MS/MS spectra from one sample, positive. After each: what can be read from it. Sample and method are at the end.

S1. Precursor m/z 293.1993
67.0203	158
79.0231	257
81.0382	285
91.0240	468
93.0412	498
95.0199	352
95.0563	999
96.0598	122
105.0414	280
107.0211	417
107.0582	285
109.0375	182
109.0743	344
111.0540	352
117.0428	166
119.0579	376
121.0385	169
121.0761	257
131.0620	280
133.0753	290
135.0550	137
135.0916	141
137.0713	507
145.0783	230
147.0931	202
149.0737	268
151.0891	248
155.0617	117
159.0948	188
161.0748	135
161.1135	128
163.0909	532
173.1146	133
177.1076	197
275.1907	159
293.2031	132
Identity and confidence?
Small ions: 137.0713 C7H9N2O+, 135.0916 C8H11N2+, 121.0761 C7H9N2+. Formula: undetermined. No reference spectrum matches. tR 4.4 min.

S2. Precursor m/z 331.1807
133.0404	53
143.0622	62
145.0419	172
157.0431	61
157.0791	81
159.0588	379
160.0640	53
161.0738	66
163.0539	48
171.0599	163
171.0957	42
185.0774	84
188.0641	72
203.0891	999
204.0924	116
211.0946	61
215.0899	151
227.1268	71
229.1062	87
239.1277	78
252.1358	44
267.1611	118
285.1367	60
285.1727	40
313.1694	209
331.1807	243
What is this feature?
Mass differences fit H2O to 313.1694. Candidate ion formulas, none certain: C14H27N4O3S+ (score 0.74, explains 57%). If right, neutral C14H26N4O3S, [M+H]+. Assuming C14H27N4O3S+: peaks explained: 313.1694 C14H25N4O2S+, 171.0957 C8H15N2S+, 161.0738 C6H13N2OS+, 159.0588 C6H11N2OS+, 157.0791 C7H13N2S+, 157.0431 C6H9N2OS+, 133.0404 C7H5N2O+. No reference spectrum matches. tR 4.0 min.

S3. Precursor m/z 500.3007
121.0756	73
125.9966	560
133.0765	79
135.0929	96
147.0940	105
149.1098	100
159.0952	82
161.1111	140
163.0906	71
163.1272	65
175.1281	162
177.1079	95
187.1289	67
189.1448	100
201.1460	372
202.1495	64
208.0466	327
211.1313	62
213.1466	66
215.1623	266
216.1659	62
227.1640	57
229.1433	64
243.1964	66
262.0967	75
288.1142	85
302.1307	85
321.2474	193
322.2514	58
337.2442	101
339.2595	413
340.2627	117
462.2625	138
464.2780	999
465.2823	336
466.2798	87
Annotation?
Mass differences fit 2 H2O to 464.2780. Small ions: 133.0765 C8H9N2+, 121.0756 C7H9N2+. Formula: undetermined. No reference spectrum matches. tR 3.9 min.

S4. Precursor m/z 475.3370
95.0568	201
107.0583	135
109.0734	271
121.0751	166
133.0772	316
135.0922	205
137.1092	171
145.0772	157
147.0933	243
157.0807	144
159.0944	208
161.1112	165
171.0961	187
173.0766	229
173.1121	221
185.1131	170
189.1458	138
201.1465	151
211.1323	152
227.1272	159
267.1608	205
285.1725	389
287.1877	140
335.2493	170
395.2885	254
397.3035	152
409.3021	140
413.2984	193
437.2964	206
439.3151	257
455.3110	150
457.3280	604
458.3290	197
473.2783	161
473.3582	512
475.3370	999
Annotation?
Mass differences fit 2 H2O to 439.3151. Formula: undetermined. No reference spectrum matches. tR 4.1 min.

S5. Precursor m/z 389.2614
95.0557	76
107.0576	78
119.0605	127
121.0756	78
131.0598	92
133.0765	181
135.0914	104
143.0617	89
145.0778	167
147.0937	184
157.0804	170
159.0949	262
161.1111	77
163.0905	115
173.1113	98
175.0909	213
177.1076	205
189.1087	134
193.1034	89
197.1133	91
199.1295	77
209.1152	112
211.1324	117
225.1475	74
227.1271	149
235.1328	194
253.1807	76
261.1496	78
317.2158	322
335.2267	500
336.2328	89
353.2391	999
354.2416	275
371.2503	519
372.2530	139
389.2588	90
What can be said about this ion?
Mass differences fit H2O to 371.2503, 2 H2O to 353.2391. Small ions: 135.0914 C8H11N2+, 121.0756 C7H9N2+, 119.0605 C7H7N2+. Formula: undetermined. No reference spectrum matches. tR 3.8 min.

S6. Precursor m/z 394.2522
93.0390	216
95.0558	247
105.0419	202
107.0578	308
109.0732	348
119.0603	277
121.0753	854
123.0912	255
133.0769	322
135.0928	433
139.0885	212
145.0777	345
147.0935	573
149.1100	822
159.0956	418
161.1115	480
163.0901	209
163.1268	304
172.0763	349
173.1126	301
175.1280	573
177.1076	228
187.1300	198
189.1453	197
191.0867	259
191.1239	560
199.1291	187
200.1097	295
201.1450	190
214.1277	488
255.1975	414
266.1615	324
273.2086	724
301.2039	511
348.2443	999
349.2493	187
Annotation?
Small ions: 123.0912 C7H11N2+, 119.0603 C7H7N2+. Formula: undetermined. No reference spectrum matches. tR 4.2 min.

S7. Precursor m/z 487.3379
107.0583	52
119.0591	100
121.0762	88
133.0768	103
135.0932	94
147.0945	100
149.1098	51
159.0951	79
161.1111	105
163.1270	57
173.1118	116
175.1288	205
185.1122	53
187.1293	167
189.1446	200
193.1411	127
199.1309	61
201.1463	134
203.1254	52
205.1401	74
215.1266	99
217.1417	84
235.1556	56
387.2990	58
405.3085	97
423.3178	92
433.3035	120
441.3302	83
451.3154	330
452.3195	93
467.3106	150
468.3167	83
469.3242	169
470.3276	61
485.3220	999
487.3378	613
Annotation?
Mass differences fit 2 H2O to 451.3154. Small ions: 121.0762 C7H9N2+. Formula: undetermined. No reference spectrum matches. tR 4.6 min.

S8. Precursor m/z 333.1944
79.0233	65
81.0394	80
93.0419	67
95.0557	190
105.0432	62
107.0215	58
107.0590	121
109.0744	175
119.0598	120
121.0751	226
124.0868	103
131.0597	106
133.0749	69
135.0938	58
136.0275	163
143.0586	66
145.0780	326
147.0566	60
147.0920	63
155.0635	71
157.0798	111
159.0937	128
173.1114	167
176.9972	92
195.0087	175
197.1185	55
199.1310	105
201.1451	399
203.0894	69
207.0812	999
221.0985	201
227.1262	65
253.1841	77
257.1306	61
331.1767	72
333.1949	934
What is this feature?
Small ions: 147.0920 C9H11N2+, 124.0868 C6H10N3+. Formula: undetermined. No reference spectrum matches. tR 4.4 min.

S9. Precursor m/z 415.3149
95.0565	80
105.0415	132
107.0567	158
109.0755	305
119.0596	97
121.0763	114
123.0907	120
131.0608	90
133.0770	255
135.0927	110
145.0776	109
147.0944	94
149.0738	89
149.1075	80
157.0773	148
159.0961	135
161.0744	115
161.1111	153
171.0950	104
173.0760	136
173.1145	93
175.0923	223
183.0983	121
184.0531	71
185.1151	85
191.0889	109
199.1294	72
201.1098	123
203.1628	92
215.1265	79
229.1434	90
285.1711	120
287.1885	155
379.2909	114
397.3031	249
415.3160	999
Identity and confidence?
Mass differences fit H2O to 397.3031. Small ions: 149.1075 C9H13N2+, 131.0608 C8H7N2+, 121.0763 C7H9N2+. Formula: undetermined. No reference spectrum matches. tR 4.2 min.

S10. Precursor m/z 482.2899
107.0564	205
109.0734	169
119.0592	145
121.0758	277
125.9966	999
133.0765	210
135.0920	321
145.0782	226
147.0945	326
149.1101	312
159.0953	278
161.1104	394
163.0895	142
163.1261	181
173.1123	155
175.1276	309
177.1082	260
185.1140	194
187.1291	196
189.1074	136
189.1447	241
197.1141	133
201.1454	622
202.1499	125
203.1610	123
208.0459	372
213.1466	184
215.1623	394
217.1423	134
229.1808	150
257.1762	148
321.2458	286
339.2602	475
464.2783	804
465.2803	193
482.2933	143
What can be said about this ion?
Mass differences fit H2O to 464.2783. Small ions: 135.0920 C8H11N2+, 133.0765 C8H9N2+, 121.0758 C7H9N2+. Formula: undetermined. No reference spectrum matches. tR 3.9 min.

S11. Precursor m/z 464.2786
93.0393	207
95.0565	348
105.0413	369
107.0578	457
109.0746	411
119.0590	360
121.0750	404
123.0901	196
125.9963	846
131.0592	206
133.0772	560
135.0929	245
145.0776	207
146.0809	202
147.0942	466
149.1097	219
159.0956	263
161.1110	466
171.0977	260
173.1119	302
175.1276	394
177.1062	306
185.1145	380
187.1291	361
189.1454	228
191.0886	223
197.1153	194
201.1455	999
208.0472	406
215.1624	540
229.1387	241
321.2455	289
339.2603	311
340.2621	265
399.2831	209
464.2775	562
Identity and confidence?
Best ion formula, uncertain: C29H38NO4+. Possibly formed in the source. Some main peaks are unassigned, so the spectrum may be mixed. tR 3.9 min.

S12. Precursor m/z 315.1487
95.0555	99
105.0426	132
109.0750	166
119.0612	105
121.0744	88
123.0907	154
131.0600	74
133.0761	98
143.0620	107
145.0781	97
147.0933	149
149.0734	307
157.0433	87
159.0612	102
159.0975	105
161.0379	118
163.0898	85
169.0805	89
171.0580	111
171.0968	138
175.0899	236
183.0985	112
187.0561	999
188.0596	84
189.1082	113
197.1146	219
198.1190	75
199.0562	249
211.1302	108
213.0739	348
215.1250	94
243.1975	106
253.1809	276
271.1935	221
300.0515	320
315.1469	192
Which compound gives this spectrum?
Small ions: 133.0761 C8H9N2+, 131.0600 C8H7N2+. Formula: undetermined. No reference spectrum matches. tR 4.1 min.

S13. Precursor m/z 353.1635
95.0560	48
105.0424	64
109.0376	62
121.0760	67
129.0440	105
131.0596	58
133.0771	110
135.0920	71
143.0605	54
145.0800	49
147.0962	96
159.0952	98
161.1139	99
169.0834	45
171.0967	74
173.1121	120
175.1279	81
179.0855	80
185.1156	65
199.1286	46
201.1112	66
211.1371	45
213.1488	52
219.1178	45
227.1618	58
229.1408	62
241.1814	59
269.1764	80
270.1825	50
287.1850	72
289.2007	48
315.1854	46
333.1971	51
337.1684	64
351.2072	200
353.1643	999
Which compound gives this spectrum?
Small ions: 143.0605 C9H7N2+, 135.0920 C8H11N2+, 121.0760 C7H9N2+. Formula: undetermined. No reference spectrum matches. tR 4.0 min.

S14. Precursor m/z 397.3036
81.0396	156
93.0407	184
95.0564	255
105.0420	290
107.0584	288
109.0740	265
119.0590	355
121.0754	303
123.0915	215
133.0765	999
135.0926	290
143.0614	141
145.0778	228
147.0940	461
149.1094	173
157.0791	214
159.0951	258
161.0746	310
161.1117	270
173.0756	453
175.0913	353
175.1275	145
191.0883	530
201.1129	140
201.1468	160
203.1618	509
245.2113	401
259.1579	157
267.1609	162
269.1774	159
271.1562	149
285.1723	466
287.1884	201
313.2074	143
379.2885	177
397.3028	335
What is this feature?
Small ions: 133.0765 C8H9N2+, 123.0915 C7H11N2+. Formula: undetermined. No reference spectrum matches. tR 4.2 min.

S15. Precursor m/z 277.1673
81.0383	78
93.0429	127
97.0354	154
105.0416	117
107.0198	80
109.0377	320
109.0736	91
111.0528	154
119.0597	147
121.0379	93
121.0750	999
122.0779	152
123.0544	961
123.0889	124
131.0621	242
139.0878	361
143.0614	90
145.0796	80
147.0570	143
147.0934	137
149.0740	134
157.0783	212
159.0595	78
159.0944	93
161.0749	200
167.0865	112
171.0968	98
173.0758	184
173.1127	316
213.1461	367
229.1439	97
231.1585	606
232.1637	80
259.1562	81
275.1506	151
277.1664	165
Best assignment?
Formula: undetermined. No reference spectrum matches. tR 4.0 min.

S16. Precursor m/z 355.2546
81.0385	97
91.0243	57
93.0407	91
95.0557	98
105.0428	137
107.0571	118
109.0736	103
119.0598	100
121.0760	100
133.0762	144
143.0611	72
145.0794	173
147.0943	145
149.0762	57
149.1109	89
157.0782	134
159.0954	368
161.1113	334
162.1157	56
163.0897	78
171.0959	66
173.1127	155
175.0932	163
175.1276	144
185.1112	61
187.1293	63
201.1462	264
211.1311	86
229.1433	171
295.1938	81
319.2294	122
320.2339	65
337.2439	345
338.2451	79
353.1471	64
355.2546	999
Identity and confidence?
Mass differences fit H2O to 337.2439. Small ions: 133.0762 C8H9N2+, 121.0760 C7H9N2+. Formula: undetermined. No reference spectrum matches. tR 4.2 min.

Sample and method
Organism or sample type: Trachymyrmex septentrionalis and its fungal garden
Mass spectrometer: impact HD
Run details: chamber: top; extract: dichloromethane:methanol 2:1; latitude and longitude as deposited: 39.72 N, 74.69 W; material: fungus garden
Study: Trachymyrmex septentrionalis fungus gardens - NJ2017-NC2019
